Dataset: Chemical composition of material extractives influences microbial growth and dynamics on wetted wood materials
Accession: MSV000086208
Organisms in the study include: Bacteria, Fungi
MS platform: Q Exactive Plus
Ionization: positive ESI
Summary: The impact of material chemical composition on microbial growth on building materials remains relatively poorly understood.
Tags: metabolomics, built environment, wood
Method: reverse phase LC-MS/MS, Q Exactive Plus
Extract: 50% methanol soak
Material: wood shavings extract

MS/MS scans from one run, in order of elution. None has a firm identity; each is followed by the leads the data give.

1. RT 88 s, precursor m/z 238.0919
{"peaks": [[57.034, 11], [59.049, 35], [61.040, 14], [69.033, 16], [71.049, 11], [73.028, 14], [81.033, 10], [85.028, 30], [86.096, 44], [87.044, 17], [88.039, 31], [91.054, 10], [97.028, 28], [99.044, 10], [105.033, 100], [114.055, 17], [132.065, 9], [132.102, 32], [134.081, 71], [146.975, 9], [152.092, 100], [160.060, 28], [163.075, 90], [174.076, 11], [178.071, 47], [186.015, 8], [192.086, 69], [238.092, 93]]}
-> Best ion formula, uncertain: C8H16NO7+.
Annotated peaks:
- m/z 238.092 C8H16NO7+ precursor
- m/z 192.086 C7H14NO5+ (loss of CH2O2)
- m/z 178.071 C6H12NO5+ (loss of C2H4O2)
- m/z 174.076 C7H12NO4+ (loss of CH2O2 + H2O)
- m/z 160.060 C6H10NO4+ (loss of C2H6O3)
- m/z 152.092 C5H14NO4+ (loss of C3H2O3)
- m/z 134.081 C5H12NO3+
- m/z 132.102 C6H14NO2+
- m/z 132.065 C5H10NO3+
- m/z 114.055 C5H8NO2+
- m/z 105.033 C7H5O+
- m/z 99.044 C5H7O2+
- m/z 97.028 C5H5O2+
- m/z 91.054 C7H7+
- m/z 88.039 C3H6NO2+
- m/z 87.044 C4H7O2+
- m/z 86.096 C5H12N+
- m/z 85.028 C4H5O2+
- m/z 81.033 C5H5O+
- m/z 73.028 C3H5O2+
- m/z 71.049 C4H7O+
- m/z 69.033 C4H5O+
- m/z 59.049 C3H7O+
- m/z 57.034 C3H5O+

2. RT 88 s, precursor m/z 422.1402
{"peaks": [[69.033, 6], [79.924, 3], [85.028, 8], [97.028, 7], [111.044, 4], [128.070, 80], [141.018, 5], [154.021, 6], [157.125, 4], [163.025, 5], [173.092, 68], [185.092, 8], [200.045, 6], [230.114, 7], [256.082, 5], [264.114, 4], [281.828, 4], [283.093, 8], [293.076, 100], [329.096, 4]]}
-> Tentative formulas, best first: C15H24N3O11+ 0.25. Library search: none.

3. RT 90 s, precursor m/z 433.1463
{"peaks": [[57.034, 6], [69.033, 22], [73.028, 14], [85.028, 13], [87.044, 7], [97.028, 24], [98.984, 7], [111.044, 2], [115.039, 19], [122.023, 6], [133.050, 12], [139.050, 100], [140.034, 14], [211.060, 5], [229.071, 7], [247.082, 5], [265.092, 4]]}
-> Best ion formula, uncertain: C17H25N2O11+.
Annotated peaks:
- m/z 247.082 C10H15O7+
- m/z 229.071 C10H13O6+
- m/z 211.060 C10H11O5+
- m/z 140.034 C6H6NO3+
- m/z 139.050 C6H7N2O2+
- m/z 133.050 C5H9O4+
- m/z 122.023 C6H4NO2+
- m/z 115.039 C5H7O3+
- m/z 97.028 C5H5O2+
- m/z 87.044 C4H7O2+
- m/z 85.028 C4H5O2+
- m/z 73.028 C3H5O2+
- m/z 69.033 C4H5O+
- m/z 57.034 C3H5O+

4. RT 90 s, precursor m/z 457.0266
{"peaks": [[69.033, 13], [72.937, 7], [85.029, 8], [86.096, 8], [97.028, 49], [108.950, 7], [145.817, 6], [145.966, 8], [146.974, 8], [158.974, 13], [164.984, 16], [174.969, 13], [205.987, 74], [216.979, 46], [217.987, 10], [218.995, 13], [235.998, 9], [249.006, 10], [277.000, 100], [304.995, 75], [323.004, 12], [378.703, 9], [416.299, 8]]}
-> By mass alone: 86.096 C5H12N+, 85.029 C4H5O2+. Tentative formulas, best first: C14H17O15S+ 0.20. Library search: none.

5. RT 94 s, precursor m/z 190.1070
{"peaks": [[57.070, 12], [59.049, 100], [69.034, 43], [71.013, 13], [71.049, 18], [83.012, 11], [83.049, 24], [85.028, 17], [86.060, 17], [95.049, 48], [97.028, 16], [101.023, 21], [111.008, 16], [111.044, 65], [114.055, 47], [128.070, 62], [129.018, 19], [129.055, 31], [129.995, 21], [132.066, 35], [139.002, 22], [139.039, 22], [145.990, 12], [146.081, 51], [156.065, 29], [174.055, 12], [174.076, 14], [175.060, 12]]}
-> Best ion formula, uncertain: C8H16NO4+.
Annotated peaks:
- m/z 174.076 C7H12NO4+ (loss of CH4)
- m/z 156.065 C7H10NO3+ (loss of CH6O)
- m/z 146.081 C6H12NO3+ (loss of C2H4O)
- m/z 132.066 C5H10NO3+ (loss of C3H6O)
- m/z 129.055 C6H9O3+ (loss of C2H7NO)
- m/z 128.070 C6H10NO2+ (loss of C2H6O2)
- m/z 114.055 C5H8NO2+ (loss of C3H8O2)
- m/z 111.044 C6H7O2+ (loss of C2H9NO2)
- m/z 101.023 C4H5O3+ (loss of C4H11NO)
- m/z 97.028 C5H5O2+ (loss of C3H11NO2)
- m/z 95.049 C6H7O+ (loss of C2H9NO3)
- m/z 86.060 C4H8NO+
- m/z 85.028 C4H5O2+
- m/z 83.049 C5H7O+
- m/z 83.012 C4H3O2+
- m/z 71.049 C4H7O+
- m/z 71.013 C3H3O2+
- m/z 69.034 C4H5O+
- m/z 59.049 C3H7O+
- m/z 57.070 C4H9+

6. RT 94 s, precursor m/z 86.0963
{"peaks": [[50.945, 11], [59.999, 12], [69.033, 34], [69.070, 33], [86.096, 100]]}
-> The ion is C5H12N+.

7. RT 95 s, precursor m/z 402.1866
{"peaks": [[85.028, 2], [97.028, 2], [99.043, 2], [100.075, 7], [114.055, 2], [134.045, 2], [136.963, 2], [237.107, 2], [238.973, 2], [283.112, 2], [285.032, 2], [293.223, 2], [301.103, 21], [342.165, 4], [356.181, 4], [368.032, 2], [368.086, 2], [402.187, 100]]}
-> Mass differences fit CH2O2 to 356.181, C2H4O2 to 342.165. Tentative formulas, best first: C17H28N3O8+ 0.54. If right, neutral C17H27N3O8, [M+H]+. Assuming C17H28N3O8+: peaks explained: 356.181 C16H26N3O6+, 342.165 C15H24N3O6+, 301.103 C12H17N2O7+, 283.112 C9H19N2O8+, 237.107 C8H17N2O6+, 134.045 C4H8NO4+, 114.055 C5H8NO2+, 100.075 C5H10NO+, 99.043 C5H7O2+, 97.028 C5H5O2+, 85.028 C4H5O2+. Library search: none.

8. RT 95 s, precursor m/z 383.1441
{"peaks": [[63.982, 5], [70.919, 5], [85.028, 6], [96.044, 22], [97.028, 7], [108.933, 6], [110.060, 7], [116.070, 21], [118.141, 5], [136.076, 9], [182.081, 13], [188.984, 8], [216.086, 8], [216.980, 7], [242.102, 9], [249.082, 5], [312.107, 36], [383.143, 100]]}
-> By mass alone: 116.070 C5H10NO2+. Tentative formulas, best first: C17H23N2O8+ 0.37. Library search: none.

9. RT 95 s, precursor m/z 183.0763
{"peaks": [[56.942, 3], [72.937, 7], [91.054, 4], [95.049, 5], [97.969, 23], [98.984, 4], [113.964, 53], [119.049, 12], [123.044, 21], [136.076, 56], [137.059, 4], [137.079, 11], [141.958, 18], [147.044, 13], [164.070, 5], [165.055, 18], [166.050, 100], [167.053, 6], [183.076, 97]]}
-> Likely formula C8H10N2O3 ([M+H]+, ion C8H11N2O3+).

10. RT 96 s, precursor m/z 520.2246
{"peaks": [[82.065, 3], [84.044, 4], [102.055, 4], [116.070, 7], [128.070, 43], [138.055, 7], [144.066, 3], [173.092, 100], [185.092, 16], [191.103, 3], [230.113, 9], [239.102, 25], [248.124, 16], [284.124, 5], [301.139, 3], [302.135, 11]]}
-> [M+H]+ of C20H33N5O11; a weak lead is CC(O)C(=O)NC(C)C(=O)NC(CCC(=O)NC(CCCC(N)C(=O)O)C(=O)NCC(=O)O)C(=O)O or something close to it. Likely class: Carboxylic acids and derivatives.
Candidates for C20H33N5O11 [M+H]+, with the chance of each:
- CC(O)C(=O)NC(C)C(=O)NC(CCC(=O)NC(CCCC(N)C(=O)O)C(=O)NCC(=O)O)C(=O)O (0.40)
- none of these (0.60)
Annotated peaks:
- m/z 302.135 C12H20N3O6+
- m/z 284.124 C12H18N3O5+
- m/z 248.124 C9H18N3O5+
- m/z 239.102 C11H15N2O4+
- m/z 230.113 C9H16N3O4+
- m/z 185.092 C8H13N2O3+
- m/z 173.092 C7H13N2O3+
- m/z 138.055 C7H8NO2+
- m/z 128.070 C6H10NO2+
- m/z 116.070 C5H10NO2+
- m/z 102.055 C4H8NO2+
- m/z 84.044 C4H6NO+

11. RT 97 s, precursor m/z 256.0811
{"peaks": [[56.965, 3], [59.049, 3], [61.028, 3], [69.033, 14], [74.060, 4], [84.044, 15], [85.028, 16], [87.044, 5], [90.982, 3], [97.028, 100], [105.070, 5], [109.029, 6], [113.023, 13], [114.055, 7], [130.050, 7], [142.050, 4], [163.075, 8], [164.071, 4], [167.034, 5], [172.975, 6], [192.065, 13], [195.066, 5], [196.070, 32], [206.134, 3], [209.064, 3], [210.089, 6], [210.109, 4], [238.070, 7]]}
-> Best ion formula, uncertain: C11H14NO6+.
Annotated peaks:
- m/z 238.070 C11H12NO5+ (loss of H2O)
- m/z 195.066 C10H11O4+ (loss of CH3NO2)
- m/z 192.065 C10H10NO3+ (loss of CH2O2 + H2O)
- m/z 167.034 C8H7O4+ (loss of C3H7NO2)
- m/z 164.071 C9H10NO2+ (loss of C2H4O4)
- m/z 163.075 C10H11O2+ (loss of CH3NO4)
- m/z 130.050 C5H8NO3+
- m/z 114.055 C5H8NO2+
- m/z 113.023 C5H5O3+
- m/z 109.029 C6H5O2+
- m/z 105.070 C8H9+
- m/z 97.028 C5H5O2+
- m/z 87.044 C4H7O2+
- m/z 85.028 C4H5O2+
- m/z 84.044 C4H6NO+
- m/z 69.033 C4H5O+

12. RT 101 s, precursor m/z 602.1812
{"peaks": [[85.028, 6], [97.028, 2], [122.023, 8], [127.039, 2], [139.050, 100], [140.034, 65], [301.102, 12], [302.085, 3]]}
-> By mass alone: 140.034 C6H6NO3+, 85.028 C4H5O2+. No formula scored well. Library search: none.

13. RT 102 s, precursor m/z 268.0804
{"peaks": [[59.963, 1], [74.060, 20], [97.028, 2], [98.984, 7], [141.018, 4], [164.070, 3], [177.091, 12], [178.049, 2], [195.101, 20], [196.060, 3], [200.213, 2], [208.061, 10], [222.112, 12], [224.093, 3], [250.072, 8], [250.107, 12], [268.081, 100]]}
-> Best ion formula, uncertain: C12H14NO6+. This scan alone may not settle the call.
Candidates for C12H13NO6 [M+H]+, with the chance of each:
- O=C(O)CCc1cc(O)c2n(c1=O)C(C(=O)O)CC2 (0.12)
- none of these (0.88)
Annotated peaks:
- m/z 268.081 C12H14NO6+ precursor
- m/z 250.072 C12H12NO5+ (loss of H2O)
- m/z 224.093 C11H14NO4+ (loss of CO2)
- m/z 208.061 C10H10NO4+ (loss of C2H4O2)
- m/z 196.060 C9H10NO4+ (loss of C3H4O2)
- m/z 178.049 C9H8NO3+ (loss of C3H6O3)
- m/z 177.091 C11H13O2+ (loss of CHNO4)
- m/z 164.070 C9H10NO2+
- m/z 141.018 C6H5O4+
- m/z 97.028 C5H5O2+
- m/z 74.060 C3H8NO+

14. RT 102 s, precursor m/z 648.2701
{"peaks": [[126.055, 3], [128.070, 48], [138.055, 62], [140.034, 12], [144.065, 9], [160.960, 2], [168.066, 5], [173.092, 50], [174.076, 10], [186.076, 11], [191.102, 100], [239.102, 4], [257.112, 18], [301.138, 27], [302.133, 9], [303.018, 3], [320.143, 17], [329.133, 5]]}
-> Best ion formula, uncertain: C26H42N5O14+.
Annotated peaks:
- m/z 302.133 C12H20N3O6+
- m/z 301.138 C13H21N2O6+
- m/z 257.112 C11H17N2O5+
- m/z 191.102 C7H15N2O4+
- m/z 173.092 C7H13N2O3+
- m/z 168.066 C8H10NO3+
- m/z 144.065 C6H10NO3+
- m/z 140.034 C6H6NO3+
- m/z 138.055 C7H8NO2+
- m/z 128.070 C6H10NO2+

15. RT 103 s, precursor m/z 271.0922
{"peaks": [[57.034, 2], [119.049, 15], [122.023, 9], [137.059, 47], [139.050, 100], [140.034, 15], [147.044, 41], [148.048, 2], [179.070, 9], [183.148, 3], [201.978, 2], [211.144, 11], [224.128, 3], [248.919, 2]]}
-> Mass differences fit C5H8O4 to 139.050. Tentative formulas, best first: C11H15N2O6+ 0.67. If right, neutral C11H14N2O6, [M+H]+. Assuming C11H15N2O6+: main product ions: 179.070 C10H11O3+, 147.044 C9H7O2+, 140.034 C6H6NO3+, 139.050 C6H7N2O2+, 137.059 C8H9O2+, 122.023 C6H4NO2+, 119.049 C8H7O+. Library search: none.

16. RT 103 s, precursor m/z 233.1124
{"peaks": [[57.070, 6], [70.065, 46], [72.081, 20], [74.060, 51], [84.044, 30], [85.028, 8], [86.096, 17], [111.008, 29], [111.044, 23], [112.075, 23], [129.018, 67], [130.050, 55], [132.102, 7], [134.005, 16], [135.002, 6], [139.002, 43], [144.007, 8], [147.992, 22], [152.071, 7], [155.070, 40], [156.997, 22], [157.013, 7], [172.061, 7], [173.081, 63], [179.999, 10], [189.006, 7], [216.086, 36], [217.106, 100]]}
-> Mass differences fit NH3 to 216.086. By mass alone: 130.050 C5H8NO3+, 86.096 C5H12N+, 74.060 C3H8NO+, 72.081 C4H10N+, 70.065 C4H8N+, 57.070 C4H9+. Often a marker: 86.096 (leucine or isoleucine immonium), 70.065 (proline immonium); isomers are possible. No formula scored well. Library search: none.

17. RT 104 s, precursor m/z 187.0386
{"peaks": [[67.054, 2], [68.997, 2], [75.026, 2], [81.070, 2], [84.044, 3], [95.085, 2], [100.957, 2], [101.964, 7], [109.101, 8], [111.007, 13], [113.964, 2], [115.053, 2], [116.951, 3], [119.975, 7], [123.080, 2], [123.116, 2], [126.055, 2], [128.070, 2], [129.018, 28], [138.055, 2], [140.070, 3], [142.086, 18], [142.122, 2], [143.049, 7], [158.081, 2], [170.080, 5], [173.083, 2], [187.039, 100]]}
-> Mass differences fit CO2 to 143.049. No formula scored well. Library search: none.

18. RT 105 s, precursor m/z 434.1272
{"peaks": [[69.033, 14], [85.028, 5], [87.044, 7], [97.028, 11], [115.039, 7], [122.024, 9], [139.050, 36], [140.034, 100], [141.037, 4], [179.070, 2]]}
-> By mass alone: 140.034 C6H6NO3+, 115.039 C5H7O3+, 87.044 C4H7O2+, 85.028 C4H5O2+. No formula scored well. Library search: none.

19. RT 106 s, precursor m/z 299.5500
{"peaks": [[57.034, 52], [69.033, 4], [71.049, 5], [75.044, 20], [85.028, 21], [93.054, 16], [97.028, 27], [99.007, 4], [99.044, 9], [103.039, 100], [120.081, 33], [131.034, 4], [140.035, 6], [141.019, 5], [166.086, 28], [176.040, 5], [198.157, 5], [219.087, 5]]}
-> By mass alone: 93.054 C3H9O3+, 75.044 C3H7O2+, 57.034 C3H5O+. No formula scored well. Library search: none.
